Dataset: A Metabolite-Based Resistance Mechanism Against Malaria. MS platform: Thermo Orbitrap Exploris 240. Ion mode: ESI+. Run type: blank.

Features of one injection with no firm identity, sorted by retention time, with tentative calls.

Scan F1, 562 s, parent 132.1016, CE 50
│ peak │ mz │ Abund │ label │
│ 1 │ 44.049 │ 9 │ C2H6N+ (C4H8O2 lost) │
│ 2 │ 69.070 │ 9 │ C5H9+ (CH5NO2 lost) │
│ 3 │ 86.096 │ 100 │ C5H12N+ (CH2O2 lost) │
│ 4 │ 93.014 │ 4 │  │
Call: Likely Leucine, CC(C)CC(N)C(=O)O or a close isomer (C6H13NO2, [M+H]+). Likely class: Carboxylic acids and derivatives.
Chance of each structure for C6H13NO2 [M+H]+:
- Leucine, CC(C)CC(N)C(=O)O: 0.82
- none of these: 0.18

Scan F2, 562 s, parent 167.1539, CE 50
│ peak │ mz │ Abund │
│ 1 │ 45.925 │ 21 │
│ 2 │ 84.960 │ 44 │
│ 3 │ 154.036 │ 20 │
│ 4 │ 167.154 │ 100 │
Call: Tentative composition C10H19N2+. This scan alone may not settle the call.

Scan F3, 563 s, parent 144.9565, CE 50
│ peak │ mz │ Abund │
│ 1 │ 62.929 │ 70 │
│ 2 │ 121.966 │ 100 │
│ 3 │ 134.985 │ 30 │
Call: Reads as inorganic or metal-containing ion.

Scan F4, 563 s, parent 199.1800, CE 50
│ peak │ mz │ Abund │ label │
│ 1 │ 74.096 │ 100 │ C4H12N+ │
│ 2 │ 94.104 │ 19 │  │
│ 3 │ 100.075 │ 26 │ C5H10NO+ (C6H13N lost) │
│ 4 │ 199.181 │ 23 │ precursor │
Call: Ion C11H23N2O+, likely [M+H]+ of C11H22N2O; structure open. Likely class: Organic carbonic acids and derivatives.
Chance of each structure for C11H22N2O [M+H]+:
- 3-cyclohexyl-1,1-diethylurea, CCN(CC)C(=O)NC1CCCCC1: 0.26
- none of these: 0.74

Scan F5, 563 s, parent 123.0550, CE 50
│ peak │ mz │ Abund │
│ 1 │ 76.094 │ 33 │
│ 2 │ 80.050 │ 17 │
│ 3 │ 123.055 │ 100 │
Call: The ion is C6H7N2O+. This scan alone may not settle the call.

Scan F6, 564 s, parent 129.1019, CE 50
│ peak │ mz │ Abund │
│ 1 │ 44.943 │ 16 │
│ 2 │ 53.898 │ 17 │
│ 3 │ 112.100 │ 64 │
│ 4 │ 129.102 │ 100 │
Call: Ion C6H13N2O+, likely [M+H]+ of C6H12N2O; structure open.

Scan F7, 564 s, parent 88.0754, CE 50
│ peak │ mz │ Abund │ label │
│ 1 │ 43.018 │ 32 │ C2H3O+ (C2H7N lost) │
│ 2 │ 66.014 │ 9 │  │
│ 3 │ 70.065 │ 64 │ C4H8N+ (H2O lost) │
│ 4 │ 81.915 │ 11 │  │
│ 5 │ 88.075 │ 100 │ precursor │
Call: Ion C4H10NO+, likely [M+H]+ of C4H9NO; structure open.
Chance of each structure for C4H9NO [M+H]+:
- 2-(1-Aziridinyl)ethanol, OCCN1CC1: 0.25
- 3-aminobut-3-en-2-ol, C=C(N)C(C)O: 0.04
- (1-methylaziridin-2-yl)methanol, CN1CC1CO: 0.03
- none of these: 0.68

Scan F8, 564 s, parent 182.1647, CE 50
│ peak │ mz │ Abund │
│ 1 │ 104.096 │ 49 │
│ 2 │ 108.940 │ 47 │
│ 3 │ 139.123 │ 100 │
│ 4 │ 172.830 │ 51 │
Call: The ion is C10H20N3+. This scan alone may not settle the call. Much of the strong signal is not assigned to this ion.

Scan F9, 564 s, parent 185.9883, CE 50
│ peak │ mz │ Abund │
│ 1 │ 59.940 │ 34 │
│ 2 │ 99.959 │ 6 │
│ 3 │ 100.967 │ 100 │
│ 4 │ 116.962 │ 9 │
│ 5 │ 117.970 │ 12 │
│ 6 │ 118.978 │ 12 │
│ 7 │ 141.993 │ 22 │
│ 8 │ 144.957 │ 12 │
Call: Reads as inorganic or metal-containing ion. The spectrum may be mixed.

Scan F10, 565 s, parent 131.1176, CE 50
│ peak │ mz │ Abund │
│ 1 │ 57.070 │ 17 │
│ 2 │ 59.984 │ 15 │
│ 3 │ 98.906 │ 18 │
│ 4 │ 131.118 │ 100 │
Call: Tentative composition C6H15N2O+. The spectrum may be mixed.

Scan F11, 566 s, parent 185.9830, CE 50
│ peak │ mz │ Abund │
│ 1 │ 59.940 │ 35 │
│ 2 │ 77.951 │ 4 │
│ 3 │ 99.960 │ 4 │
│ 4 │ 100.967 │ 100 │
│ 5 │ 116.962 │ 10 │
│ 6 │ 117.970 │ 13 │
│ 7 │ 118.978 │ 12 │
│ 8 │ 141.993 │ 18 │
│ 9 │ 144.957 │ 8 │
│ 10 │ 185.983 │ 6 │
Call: Reads as inorganic or metal-containing ion.

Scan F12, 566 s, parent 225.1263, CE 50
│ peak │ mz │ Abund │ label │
│ 1 │ 58.065 │ 100 │ C3H8N+ │
│ 2 │ 61.886 │ 46 │  │
│ 3 │ 168.069 │ 52 │ C5H14NO3S+ (C3H7N lost) │
│ 4 │ 225.128 │ 39 │ precursor │
Call: Tentative composition C8H21N2O3S+.

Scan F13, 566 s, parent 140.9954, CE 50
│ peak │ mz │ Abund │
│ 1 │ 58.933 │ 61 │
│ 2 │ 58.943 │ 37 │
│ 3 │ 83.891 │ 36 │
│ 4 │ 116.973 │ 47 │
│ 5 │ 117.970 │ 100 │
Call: Reads as inorganic or metal-containing ion. The spectrum may be mixed.

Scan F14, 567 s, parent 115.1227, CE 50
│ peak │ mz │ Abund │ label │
│ 1 │ 55.054 │ 25 │ C4H7+ (C2H8N2 lost) │
│ 2 │ 70.065 │ 5 │ C4H8N+ (C2H7N lost) │
│ 3 │ 72.081 │ 100 │ C4H10N+ (C2H5N lost) │
│ 4 │ 115.123 │ 8 │ precursor │
Call: Ion C6H15N2+, likely [M+H]+ of C6H14N2; structure open.
Chance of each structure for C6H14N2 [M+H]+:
- 2,4,5-trimethylimidazolidine, CC1NC(C)C(C)N1: 0.05
- 2-methyl-1,3-diazepane, CC1NCCCCN1: 0.04
- N'-ethenylbutane-1,4-diamine, C=CNCCCCN: 0.04
- 2-(aziridin-1-yl)-2-methylpropan-1-amine, CC(C)(CN)N1CC1: 0.03
- none of these: 0.84

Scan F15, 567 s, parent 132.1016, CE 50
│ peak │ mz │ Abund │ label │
│ 1 │ 44.050 │ 8 │ C2H6N+ (C4H8O2 lost) │
│ 2 │ 69.070 │ 13 │ C5H9+ (CH5NO2 lost) │
│ 3 │ 86.096 │ 100 │ C5H12N+ (CH2O2 lost) │
│ 4 │ 132.102 │ 5 │ precursor │
Call: Likely Leucine, CC(C)CC(N)C(=O)O or a close isomer (C6H13NO2, [M+H]+). Likely class: Carboxylic acids and derivatives.
Chance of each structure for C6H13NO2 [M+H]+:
- Leucine, CC(C)CC(N)C(=O)O: 0.82
- none of these: 0.18
